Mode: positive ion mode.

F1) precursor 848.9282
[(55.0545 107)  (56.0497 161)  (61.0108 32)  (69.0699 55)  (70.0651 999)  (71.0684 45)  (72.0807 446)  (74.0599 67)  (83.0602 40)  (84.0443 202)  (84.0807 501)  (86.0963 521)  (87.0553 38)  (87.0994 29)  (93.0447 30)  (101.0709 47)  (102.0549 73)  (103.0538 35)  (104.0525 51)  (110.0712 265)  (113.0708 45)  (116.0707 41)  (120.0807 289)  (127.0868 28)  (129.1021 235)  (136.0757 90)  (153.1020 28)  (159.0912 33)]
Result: Fragments with one fitting formula: 136.0757 C8H10NO+, 129.1021 C6H13N2O+, 120.0807 C8H10N+, 110.0712 C5H8N3+, 102.0549 C4H8NO2+, 86.0963 C5H12N+, 84.0807 C5H10N+, 84.0443 C4H6NO+, 74.0599 C3H8NO+, 72.0807 C4H10N+, 70.0651 C4H8N+, 69.0699 C5H9+, 56.0497 C3H6N+, 55.0545 C4H7+. Often a marker: 120.0807 (phenylalanine immonium), 110.0712 (histidine immonium), 86.0963 (leucine or isoleucine immonium); isomers are possible. No formula scored well. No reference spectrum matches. RT 311 s.

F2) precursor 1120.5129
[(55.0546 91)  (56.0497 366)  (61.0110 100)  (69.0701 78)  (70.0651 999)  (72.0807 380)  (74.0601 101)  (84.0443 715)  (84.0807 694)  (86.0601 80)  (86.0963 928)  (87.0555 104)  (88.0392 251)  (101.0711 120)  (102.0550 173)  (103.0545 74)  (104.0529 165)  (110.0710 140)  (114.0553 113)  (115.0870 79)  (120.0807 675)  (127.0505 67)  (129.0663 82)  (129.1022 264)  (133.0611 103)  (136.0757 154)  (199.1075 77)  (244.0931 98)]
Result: Fragments with one fitting formula: 136.0757 C8H10NO+, 129.1022 C6H13N2O+, 129.0663 C5H9N2O2+, 127.0505 C5H7N2O2+, 120.0807 C8H10N+, 115.0870 C5H11N2O+, 114.0553 C5H8NO2+, 110.0710 C5H8N3+, 103.0545 C8H7+, 102.0550 C4H8NO2+, 101.0711 C4H9N2O+, 88.0392 C3H6NO2+, 87.0555 C3H7N2O+, 86.0963 C5H12N+, 86.0601 C4H8NO+, 84.0807 C5H10N+, 84.0443 C4H6NO+, 74.0601 C3H8NO+, 72.0807 C4H10N+, 70.0651 C4H8N+, 69.0701 C5H9+, 56.0497 C3H6N+, 55.0546 C4H7+. Often a marker: 136.0757 (tyrosine immonium), 120.0807 (phenylalanine immonium), 86.0963 (leucine or isoleucine immonium); isomers are possible. No formula scored well. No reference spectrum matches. RT 312 s.

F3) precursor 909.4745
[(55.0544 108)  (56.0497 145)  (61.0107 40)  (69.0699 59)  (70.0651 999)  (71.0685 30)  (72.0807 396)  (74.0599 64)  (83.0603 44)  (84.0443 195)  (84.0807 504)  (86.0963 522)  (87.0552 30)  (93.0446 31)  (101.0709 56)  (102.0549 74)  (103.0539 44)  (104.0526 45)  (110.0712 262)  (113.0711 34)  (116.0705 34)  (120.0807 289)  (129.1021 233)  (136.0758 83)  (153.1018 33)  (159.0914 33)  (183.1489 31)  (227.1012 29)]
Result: Fragments with one fitting formula: 136.0758 C8H10NO+, 129.1021 C6H13N2O+, 120.0807 C8H10N+, 110.0712 C5H8N3+, 102.0549 C4H8NO2+, 101.0709 C4H9N2O+, 86.0963 C5H12N+, 84.0807 C5H10N+, 84.0443 C4H6NO+, 74.0599 C3H8NO+, 72.0807 C4H10N+, 70.0651 C4H8N+, 69.0699 C5H9+, 56.0497 C3H6N+, 55.0544 C4H7+. Often a marker: 120.0807 (phenylalanine immonium), 110.0712 (histidine immonium), 86.0963 (leucine or isoleucine immonium); isomers are possible. No formula scored well. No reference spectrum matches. RT 312 s.

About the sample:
Organism: Mus musculus
MS platform: Q Exactive
Genotype: Baat knockout
Material: kidney
Extract: 70% methanol
Study: BAAT knockout mouse metabolome
